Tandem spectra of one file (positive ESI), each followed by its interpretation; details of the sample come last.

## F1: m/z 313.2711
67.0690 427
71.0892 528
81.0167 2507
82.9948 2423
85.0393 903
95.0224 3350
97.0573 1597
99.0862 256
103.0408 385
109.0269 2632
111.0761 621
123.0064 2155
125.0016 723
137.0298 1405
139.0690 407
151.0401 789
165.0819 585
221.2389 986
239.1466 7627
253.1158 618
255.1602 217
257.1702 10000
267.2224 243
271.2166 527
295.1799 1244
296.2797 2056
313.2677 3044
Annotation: Ion formula C19H37O3+; adduct and structure open. This scan alone may not settle the call. Some main peaks are unassigned, so the spectrum may be mixed. Eluted at 3680 s.

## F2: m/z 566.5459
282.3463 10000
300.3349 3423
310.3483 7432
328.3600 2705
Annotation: Ion formula C36H72NO3+; adduct and structure open. This scan alone may not settle the call. Some main peaks are unassigned, so the spectrum may be mixed. Eluted at 3708 s.

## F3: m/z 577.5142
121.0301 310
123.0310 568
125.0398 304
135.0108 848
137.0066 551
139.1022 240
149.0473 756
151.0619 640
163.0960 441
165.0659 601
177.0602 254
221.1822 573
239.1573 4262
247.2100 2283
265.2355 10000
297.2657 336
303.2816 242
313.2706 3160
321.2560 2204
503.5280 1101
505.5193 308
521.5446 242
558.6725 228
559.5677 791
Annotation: Ion formula C37H69O4+; adduct and structure open. This scan alone may not settle the call. Eluted at 3684 s.

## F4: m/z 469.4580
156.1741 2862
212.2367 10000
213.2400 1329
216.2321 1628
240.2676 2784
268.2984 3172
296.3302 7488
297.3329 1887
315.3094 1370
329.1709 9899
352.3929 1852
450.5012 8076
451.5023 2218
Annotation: Ion formula probably C30H61O3+. This scan alone may not settle the call. Eluted at 3688 s.

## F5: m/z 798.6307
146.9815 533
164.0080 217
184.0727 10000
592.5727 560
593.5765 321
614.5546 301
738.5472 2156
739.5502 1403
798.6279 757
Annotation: Tentatively the lipid PC O-38:3 (C46H88NO7P, [M+H]+). This scan alone may not settle the call. (p = 0.65). Eluted at 3698 s.
Peak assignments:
  m/z 184.0727 C5H15NO4P+
  m/z 798.6279 C46H89NO7P+ (precursor)

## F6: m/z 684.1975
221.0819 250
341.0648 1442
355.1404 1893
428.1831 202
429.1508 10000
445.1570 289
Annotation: Likely siloxane background ion. This scan alone may not settle the call. (p = 0.93). Eluted at 3682 s.

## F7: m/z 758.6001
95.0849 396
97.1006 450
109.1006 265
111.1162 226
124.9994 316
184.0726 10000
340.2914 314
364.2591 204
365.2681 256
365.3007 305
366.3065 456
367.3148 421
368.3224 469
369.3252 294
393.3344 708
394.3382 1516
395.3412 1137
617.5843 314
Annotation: Ion formula probably C43H85NO7P+. Likely class: Glycerophospholipids. (p = 0.81). Eluted at 3678 s.
Peak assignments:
  m/z 97.1006 C7H13+
  m/z 184.0726 C5H15NO4P+
  m/z 393.3344 C25H45O3+

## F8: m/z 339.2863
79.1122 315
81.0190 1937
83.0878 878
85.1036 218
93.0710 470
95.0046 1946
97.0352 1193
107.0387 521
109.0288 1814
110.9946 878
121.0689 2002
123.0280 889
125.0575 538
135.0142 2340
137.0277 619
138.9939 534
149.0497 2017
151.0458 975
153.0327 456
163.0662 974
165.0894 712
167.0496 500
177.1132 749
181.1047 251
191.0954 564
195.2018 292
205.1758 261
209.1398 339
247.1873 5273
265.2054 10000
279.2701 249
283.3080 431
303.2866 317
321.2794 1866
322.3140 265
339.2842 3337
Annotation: Ion formula C21H39O3+; adduct and structure open. This scan alone may not settle the call. Some main peaks are unassigned, so the spectrum may be mixed. Eluted at 3694 s.

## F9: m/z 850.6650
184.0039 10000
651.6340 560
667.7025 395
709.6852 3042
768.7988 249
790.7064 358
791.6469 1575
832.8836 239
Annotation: Ion formula probably C50H93NO7P+. This scan alone may not settle the call. Eluted at 3693 s.

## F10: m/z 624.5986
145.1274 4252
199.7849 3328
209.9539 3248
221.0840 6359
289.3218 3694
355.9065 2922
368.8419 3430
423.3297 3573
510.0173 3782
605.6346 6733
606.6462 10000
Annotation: Likely siloxane background ion. This scan alone may not settle the call. (p = 0.93). Eluted at 3708 s.

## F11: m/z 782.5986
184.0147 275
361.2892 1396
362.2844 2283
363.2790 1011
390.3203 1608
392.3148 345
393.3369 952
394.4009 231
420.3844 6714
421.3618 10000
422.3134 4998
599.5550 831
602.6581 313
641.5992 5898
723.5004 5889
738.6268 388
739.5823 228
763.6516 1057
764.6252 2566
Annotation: Ion formula probably C45H85NO7P+. Eluted at 3671 s.

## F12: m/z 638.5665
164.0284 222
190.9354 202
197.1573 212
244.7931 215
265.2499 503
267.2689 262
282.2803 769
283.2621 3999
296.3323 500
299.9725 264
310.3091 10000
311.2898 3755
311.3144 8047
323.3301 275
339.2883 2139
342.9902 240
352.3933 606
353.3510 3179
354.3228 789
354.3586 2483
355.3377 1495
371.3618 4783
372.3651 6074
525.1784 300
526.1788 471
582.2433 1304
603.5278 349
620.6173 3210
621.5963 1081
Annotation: Ion formula probably C39H76NO5+. Eluted at 3700 s.

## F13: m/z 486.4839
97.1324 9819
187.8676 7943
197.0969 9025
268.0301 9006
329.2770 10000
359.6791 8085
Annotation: Ion formula probably C30H64NO3+. This scan alone may not settle the call. Eluted at 3689 s.

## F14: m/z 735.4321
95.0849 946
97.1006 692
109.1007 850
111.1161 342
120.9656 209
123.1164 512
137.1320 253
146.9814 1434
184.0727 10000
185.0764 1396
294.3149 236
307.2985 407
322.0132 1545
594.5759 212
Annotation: Fragments with one fitting formula: 123.1164 C9H15+, 109.1007 C8H13+, 97.1006 C7H13+, 95.0849 C7H11+. Eluted at 3674 s.

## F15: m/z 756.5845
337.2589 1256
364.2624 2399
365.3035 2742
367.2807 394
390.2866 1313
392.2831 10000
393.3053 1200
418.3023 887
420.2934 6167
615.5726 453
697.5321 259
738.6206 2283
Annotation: Ion formula probably C43H83NO7P+. (p = 0.88). Eluted at 3705 s.
Peak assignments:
  m/z 337.2589 C20H35NO3+•
  m/z 364.2624 C25H34NO+
  m/z 365.3035 C23H41O3+

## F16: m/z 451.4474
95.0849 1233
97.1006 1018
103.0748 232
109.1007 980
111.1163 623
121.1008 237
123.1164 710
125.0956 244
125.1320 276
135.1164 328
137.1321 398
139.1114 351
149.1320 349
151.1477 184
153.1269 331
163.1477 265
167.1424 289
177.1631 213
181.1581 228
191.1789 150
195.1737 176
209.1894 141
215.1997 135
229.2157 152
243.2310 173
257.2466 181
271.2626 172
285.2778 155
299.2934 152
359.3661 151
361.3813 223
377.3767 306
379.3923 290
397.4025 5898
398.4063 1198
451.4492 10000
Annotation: Candidate ion formulas, none certain: C30H59O2+ 0.86. Under C30H59O2+: assigned ions: 397.4025 C26H53O2+, 379.3923 C26H51O+, 377.3767 C26H49O+, 167.1424 C11H19O+, 163.1477 C12H19+, 153.1269 C10H17O+, 149.1320 C11H17+, 139.1114 C9H15O+, 137.1321 C10H17+, 135.1164 C10H15+, 125.1320 C9H17+, 125.0956 C8H13O+, 123.1164 C9H15+, 121.1008 C9H13+, 111.1163 C8H15+, 109.1007 C8H13+, 97.1006 C7H13+, 95.0849 C7H11+. Eluted at 3684 s.

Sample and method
Sample origin: Homo sapiens
MS platform: LTQ Orbitrap Velos
Study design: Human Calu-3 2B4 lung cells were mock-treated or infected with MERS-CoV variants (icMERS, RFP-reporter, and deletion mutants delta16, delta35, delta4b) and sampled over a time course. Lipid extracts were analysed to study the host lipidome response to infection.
Sample metadata: method: lipidomics, positive mode; treatment: mock infection; material: Calu-3 2B4 cells; time: 7 hours
Title: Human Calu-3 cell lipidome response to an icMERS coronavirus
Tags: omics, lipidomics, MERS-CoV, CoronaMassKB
